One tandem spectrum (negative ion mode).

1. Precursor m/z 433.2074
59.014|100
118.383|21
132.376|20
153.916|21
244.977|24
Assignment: Tentative composition C20H33O10-. (p = 0.71) The spectrum may be mixed. Observed at 617 s. CE 30.
Assigned peaks: 59.014 C2H3O2-

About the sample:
Organism: Caenorhabditis elegans
Mass spectrometer: Thermo Orbitrap ID-X Tribrid
Study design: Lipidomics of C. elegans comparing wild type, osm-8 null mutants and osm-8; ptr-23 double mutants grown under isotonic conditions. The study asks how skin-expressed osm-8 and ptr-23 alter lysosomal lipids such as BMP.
Sample: time: day 1 adult; material: whole worms (day 1 adults); method: negative mode lipidomics, C18; genotype: wild type; medium: NGM plates with OP50, 51 mM NaCl
Dataset: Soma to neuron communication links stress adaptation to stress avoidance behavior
